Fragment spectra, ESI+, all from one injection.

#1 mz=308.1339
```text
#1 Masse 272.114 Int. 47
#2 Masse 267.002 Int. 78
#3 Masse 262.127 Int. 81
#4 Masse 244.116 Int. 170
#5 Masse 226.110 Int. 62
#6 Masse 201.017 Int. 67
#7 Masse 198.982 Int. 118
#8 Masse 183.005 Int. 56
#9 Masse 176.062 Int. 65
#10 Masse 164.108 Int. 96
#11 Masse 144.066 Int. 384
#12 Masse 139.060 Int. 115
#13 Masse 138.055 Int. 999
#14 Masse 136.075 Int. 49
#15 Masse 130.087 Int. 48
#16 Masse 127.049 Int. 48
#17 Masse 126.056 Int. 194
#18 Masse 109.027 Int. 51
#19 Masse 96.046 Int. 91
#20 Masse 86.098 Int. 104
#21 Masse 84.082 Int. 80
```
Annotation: Likely formula C12H21NO8 ([M+H]+, ion C12H22NO8+). Likely class: Organooxygen compounds. A better scan would help confirm this. tR 39 s.
Structure candidates for C12H21NO8 [M+H]+, most likely first: COC1OC(CO)C(O)C(OC(C)C(=O)O)C1NC(C)=O, p=43%; none of these, p=57%
Annotated peaks: 86.098 = C5H12N+; 126.056 = C6H8NO2+; 130.087 = C6H12NO2+; 138.055 = C7H8NO2+; 144.066 = C6H10NO3+; 164.108 = C10H14NO+; 272.114 = C12H18NO6+ loss of 2 H2O

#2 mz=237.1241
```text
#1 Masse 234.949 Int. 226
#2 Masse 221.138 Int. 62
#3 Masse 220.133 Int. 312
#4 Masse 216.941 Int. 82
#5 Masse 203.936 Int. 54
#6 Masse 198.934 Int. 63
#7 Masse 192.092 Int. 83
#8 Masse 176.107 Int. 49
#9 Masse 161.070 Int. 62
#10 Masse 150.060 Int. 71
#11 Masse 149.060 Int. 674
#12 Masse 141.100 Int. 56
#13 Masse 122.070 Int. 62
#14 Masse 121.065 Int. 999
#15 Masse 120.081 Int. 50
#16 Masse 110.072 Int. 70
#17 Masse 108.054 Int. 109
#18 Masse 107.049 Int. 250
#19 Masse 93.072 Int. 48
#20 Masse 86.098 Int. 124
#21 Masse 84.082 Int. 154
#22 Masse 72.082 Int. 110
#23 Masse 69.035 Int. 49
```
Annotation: Best ion formula, uncertain: C12H17N2O3+. tR 183 s.
Annotated peaks: 72.082 = C4H10N+; 84.082 = C5H10N+; 107.049 = C7H7O+; 120.081 = C8H10N+; 121.065 = C8H9O+; 149.060 = C9H9O2+ loss of C3H8N2O; 176.107 = C11H14NO+ loss of CH3NO2

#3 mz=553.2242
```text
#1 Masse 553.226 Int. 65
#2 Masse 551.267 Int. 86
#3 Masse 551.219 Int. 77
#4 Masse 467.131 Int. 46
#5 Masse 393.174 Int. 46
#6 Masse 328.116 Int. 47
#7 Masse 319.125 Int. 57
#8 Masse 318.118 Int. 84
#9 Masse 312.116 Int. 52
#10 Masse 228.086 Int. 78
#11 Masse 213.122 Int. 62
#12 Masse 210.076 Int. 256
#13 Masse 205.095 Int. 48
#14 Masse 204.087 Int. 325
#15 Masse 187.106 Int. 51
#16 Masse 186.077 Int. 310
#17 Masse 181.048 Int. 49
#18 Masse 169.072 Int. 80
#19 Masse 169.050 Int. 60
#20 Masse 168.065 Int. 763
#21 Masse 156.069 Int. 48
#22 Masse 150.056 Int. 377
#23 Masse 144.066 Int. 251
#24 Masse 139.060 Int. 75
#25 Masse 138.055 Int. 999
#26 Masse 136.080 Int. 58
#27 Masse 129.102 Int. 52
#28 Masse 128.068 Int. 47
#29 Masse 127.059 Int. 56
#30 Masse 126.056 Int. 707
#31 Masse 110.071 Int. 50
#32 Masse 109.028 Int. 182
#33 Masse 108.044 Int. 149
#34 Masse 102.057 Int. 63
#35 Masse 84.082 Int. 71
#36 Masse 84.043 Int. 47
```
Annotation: Likely formula C22H36N2O14 ([M+H]+, ion C22H37N2O14+). tR 194 s.
Structure candidates for C22H36N2O14 [M+H]+, most likely first: COC(=O)C(C)OC1C(NC(C)=O)C(O)OC(COC(C)=O)C1OC1OC(CO)C(O)C(O)C1NC(C)=O (in silico), p=15%; none of these, p=85%
Annotated peaks: 108.044 = C6H6NO+; 109.028 = C6H5O2+; 126.056 = C6H8NO2+; 129.102 = C6H13N2O+; 138.055 = C7H8NO2+; 144.066 = C6H10NO3+; 150.056 = C8H8NO2+; 168.065 = C8H10NO3+; 169.050 = C8H9O4+; 169.072 = C5H13O6+; 186.077 = C8H12NO4+; 204.087 = C8H14NO5+; 210.076 = C10H12NO4+; 318.118 = C13H20NO8+; 319.125 = C10H23O11+; 393.174 = C12H29N2O12+

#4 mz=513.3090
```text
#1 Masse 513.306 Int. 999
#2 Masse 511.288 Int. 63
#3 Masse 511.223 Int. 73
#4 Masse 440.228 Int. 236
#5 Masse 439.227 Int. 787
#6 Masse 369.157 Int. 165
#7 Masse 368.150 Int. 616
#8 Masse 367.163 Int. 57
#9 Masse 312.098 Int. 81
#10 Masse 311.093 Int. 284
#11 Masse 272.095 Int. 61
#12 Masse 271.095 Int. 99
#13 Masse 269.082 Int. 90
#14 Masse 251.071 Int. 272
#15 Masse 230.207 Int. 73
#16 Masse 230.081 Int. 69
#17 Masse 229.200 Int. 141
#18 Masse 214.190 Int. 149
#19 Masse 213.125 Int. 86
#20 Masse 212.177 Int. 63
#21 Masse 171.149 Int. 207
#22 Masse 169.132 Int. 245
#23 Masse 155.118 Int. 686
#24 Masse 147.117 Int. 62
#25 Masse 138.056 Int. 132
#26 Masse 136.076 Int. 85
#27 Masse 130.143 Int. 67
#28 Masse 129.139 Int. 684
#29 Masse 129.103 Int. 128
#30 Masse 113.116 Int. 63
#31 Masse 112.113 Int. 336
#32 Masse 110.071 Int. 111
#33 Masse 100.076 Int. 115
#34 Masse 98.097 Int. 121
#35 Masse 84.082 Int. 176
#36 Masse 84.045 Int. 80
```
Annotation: Small ions: 171.149 C9H19N2O+, 147.117 C11H15+, 138.056 C7H8NO2+, 136.076 C8H10NO+, 129.139 C7H17N2+, 129.103 C6H13N2O+, 112.113 C7H14N+, 100.076 C5H10NO+, 98.097 C6H12N+. tR 194 s.

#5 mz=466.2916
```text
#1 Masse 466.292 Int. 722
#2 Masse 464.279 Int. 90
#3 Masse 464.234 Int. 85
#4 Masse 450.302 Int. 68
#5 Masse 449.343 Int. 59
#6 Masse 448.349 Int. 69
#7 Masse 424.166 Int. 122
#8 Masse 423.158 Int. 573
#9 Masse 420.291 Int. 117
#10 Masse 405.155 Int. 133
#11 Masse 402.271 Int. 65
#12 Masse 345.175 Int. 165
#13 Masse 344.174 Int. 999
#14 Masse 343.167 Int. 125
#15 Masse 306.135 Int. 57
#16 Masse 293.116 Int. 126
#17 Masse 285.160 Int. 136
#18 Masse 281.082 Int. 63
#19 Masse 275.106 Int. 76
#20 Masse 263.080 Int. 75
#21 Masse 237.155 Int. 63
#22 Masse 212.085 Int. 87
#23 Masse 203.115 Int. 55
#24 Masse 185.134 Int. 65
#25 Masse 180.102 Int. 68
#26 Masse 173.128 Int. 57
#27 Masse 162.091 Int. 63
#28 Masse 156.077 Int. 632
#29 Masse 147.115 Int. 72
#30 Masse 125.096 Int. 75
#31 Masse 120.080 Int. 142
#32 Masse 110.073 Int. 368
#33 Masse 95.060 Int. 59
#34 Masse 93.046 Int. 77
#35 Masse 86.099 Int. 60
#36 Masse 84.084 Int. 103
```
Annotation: Small ions: 156.077 C6H10N3O2+, 125.096 C8H13O+. tR 266 s.

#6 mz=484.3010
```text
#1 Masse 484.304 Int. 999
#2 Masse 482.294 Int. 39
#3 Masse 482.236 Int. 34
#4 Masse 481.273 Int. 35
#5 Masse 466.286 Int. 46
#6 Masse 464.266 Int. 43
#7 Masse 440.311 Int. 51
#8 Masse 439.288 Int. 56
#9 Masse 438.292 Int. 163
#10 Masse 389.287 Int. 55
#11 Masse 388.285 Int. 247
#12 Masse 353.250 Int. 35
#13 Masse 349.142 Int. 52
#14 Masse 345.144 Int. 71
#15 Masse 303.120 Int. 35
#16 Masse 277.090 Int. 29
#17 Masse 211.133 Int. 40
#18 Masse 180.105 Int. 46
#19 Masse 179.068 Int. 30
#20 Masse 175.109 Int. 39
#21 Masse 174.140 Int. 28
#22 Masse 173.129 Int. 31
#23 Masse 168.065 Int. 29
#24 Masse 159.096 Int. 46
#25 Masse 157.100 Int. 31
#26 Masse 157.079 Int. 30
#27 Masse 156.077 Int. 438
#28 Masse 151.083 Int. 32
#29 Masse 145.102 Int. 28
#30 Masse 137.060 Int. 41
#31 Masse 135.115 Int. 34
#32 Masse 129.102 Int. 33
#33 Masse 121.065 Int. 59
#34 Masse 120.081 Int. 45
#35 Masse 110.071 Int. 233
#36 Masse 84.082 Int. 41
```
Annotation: Neutral losses: CO2 to 440.311. Small ions: 173.129 C8H17N2O2+, 156.077 C6H10N3O2+, 145.102 C11H13+, 121.065 C8H9O+, 120.081 C8H10N+, 110.071 C5H8N3+. tR 273 s.

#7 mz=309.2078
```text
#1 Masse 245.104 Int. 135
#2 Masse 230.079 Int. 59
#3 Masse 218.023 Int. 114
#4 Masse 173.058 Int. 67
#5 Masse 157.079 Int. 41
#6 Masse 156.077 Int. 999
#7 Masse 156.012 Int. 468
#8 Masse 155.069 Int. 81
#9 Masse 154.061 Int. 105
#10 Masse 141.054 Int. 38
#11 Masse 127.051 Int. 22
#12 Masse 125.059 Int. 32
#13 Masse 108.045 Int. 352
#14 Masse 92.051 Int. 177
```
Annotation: Small ions: 108.045 C6H6NO+. tR 273 s.

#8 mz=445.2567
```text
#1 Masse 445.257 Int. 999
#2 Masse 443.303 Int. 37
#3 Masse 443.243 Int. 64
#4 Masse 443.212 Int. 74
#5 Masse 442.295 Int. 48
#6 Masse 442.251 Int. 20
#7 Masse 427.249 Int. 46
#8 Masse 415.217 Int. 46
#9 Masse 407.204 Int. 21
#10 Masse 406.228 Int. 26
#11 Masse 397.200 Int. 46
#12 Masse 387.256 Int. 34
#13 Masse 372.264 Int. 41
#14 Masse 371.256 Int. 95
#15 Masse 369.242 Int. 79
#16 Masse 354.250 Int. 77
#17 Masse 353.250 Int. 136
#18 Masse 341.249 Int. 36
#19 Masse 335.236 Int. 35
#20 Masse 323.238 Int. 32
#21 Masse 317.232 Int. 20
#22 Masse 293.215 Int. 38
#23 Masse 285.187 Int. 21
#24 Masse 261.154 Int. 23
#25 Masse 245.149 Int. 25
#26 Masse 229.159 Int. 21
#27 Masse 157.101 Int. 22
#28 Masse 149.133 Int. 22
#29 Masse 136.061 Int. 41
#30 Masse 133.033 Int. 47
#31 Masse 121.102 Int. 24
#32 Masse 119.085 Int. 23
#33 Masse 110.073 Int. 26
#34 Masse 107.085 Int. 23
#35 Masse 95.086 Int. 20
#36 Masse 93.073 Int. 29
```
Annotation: Best ion formula, uncertain: C24H38NaO6+. tR 290 s.

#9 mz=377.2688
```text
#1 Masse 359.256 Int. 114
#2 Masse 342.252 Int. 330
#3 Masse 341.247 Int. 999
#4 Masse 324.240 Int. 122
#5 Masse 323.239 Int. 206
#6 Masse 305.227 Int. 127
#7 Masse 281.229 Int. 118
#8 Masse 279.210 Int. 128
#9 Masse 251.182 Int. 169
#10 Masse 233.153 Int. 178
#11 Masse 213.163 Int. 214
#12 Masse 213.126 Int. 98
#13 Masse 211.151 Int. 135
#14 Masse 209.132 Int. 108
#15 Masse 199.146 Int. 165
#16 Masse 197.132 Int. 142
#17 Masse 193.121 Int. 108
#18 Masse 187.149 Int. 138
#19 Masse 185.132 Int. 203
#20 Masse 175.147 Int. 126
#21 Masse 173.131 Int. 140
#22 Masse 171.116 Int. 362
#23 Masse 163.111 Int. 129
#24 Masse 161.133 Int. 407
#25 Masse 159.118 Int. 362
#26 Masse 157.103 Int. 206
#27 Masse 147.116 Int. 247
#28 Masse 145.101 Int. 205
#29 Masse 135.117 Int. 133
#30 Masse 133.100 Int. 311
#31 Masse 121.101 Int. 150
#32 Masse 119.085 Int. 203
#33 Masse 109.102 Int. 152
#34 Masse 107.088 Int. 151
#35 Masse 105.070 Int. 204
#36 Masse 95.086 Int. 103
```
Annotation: Neutral losses: 2 H2O to 341.247. Small ions: 161.133 C12H17+, 135.117 C10H15+, 109.102 C8H13+, 105.070 C8H9+, 95.086 C7H11+. tR 302 s.

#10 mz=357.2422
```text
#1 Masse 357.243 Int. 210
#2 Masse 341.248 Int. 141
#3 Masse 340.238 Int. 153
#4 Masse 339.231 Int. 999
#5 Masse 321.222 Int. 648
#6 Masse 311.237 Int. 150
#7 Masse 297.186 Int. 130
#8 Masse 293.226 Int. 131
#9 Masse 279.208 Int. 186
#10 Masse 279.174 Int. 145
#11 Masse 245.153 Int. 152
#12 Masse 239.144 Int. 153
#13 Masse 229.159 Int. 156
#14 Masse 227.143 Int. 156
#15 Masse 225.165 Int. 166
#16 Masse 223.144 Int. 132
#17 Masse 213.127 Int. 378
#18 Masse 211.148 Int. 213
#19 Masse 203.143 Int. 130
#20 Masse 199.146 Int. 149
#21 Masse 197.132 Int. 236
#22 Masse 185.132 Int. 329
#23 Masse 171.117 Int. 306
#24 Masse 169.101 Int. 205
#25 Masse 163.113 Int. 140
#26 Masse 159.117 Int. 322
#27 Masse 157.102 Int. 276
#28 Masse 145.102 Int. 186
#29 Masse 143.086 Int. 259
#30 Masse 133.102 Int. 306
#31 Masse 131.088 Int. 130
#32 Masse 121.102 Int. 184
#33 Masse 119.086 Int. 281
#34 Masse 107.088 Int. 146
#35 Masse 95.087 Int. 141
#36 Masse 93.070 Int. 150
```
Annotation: Ion formula C23H33O3+; adduct and structure open. tR 307 s.
Annotated peaks: 93.070 = C7H9+; 95.087 = C7H11+; 119.086 = C9H11+; 121.102 = C9H13+; 133.102 = C10H13+; 143.086 = C11H11+; 145.102 = C11H13+; 157.102 = C12H13+; 159.117 = C12H15+; 163.113 = C11H15O+; 169.101 = C13H13+; 171.117 = C13H15+; 185.132 = C14H17+; 203.143 = C14H19O+; 225.165 = C17H21+; 227.143 = C16H19O+; 229.159 = C16H21O+; 239.144 = C17H19O+; 279.174 = C20H23O+ loss of C3H10O2; 297.186 = C20H25O2+ loss of C3H8O; 311.237 = C22H31O+ loss of CH2O2; 321.222 = C23H29O+ loss of 2 H2O; 357.243 = precursor

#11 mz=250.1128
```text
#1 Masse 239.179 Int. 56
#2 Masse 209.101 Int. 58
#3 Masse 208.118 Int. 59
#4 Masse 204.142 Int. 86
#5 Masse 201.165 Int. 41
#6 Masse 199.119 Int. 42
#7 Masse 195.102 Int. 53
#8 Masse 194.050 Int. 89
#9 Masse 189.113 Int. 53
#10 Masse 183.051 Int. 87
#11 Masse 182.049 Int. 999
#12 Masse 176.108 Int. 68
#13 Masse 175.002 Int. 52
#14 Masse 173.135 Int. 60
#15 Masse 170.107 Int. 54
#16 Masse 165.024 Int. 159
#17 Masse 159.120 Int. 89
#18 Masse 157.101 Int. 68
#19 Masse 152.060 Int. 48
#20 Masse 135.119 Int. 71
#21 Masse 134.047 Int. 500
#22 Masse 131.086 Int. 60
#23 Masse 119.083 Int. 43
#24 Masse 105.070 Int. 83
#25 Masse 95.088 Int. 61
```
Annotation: Small ions: 134.047 C5H4N5+. tR 307 s.

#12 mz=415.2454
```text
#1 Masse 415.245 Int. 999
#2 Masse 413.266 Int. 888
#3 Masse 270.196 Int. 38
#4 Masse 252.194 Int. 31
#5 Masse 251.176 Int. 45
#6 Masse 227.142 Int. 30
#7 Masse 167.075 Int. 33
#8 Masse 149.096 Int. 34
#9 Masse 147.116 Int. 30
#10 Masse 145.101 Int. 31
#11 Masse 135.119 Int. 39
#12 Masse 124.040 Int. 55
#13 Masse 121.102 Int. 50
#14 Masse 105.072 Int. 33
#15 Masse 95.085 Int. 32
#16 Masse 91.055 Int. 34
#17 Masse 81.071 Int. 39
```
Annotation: Best ion formula, uncertain: C23H36NaO5+. A better scan would help confirm this. tR 310 s.

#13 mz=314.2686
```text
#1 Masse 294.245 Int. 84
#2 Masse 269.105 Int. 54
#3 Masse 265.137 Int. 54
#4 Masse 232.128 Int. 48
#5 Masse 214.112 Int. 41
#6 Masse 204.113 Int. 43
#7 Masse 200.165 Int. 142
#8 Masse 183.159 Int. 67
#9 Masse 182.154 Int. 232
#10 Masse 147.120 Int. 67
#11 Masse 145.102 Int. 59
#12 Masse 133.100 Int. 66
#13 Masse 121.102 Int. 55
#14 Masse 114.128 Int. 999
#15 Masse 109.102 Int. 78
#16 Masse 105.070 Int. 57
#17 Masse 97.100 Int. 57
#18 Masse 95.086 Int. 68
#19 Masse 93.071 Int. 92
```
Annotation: Best ion formula, uncertain: C18H36NO3+. A better scan would help confirm this. tR 316 s.
Annotated peaks: 95.086 = C7H11+; 97.100 = C7H13+; 105.070 = C8H9+; 109.102 = C8H13+; 114.128 = C7H16N+; 121.102 = C9H13+; 145.102 = C11H13+; 182.154 = C11H20NO+; 200.165 = C11H22NO2+

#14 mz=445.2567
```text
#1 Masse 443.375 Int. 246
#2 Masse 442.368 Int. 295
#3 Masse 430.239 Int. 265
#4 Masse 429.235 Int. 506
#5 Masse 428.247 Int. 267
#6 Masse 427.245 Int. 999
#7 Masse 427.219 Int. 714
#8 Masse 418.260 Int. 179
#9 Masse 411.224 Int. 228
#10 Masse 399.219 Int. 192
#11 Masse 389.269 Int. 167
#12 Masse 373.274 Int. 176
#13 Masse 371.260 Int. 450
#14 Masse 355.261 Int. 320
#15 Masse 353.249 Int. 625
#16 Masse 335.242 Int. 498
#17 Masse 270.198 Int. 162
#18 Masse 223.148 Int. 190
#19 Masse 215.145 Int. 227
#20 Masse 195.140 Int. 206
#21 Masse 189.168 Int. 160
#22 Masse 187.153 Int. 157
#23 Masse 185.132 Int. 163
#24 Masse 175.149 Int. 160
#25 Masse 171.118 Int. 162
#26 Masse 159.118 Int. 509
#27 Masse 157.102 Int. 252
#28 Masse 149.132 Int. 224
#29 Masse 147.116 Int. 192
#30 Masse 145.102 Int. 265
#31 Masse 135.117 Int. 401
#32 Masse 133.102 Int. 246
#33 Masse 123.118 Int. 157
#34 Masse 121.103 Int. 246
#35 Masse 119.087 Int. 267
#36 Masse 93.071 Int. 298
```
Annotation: Best ion formula, uncertain: C24H38NaO6+. tR 340 s.

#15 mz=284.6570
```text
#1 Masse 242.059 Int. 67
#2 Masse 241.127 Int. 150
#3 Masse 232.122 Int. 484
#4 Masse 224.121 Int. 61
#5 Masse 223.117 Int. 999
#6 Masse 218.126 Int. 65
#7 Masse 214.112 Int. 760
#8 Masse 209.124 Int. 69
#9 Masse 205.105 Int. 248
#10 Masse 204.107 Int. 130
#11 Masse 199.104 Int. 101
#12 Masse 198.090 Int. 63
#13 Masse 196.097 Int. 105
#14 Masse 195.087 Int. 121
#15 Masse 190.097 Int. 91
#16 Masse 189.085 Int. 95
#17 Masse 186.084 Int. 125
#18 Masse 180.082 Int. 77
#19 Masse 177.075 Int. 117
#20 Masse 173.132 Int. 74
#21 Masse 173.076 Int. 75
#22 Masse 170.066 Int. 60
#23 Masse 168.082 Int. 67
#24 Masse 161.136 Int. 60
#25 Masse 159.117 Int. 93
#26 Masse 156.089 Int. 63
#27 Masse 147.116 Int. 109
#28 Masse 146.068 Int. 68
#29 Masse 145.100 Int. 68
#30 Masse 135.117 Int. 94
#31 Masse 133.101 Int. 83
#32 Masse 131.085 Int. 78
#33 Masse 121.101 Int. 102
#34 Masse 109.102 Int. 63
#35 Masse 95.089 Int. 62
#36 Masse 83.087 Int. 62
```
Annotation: No annotation. tR 348 s.

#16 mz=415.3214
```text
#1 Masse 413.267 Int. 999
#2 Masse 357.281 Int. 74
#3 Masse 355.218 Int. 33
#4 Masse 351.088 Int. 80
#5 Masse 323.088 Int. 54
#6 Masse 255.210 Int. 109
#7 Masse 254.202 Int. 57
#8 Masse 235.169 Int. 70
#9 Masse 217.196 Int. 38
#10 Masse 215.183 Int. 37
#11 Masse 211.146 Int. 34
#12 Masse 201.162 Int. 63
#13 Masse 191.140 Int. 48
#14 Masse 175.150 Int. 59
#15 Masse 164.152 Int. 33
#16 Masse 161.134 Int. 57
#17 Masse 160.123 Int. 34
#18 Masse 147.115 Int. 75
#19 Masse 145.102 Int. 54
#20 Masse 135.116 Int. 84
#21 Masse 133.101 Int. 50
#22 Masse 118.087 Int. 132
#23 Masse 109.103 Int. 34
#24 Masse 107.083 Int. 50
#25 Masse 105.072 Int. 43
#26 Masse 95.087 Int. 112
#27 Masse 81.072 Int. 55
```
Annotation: Ion formula C27H43O3+; adduct and structure open. A better scan would help confirm this. Some main peaks are unassigned, so the spectrum may be mixed. tR 358 s.

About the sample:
Species: Mus musculus
Mass spectrometer: maXis
Preparation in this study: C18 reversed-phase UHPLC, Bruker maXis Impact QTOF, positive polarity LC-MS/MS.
Method: C18 reversed-phase UHPLC, positive mode, maXis Impact
Project: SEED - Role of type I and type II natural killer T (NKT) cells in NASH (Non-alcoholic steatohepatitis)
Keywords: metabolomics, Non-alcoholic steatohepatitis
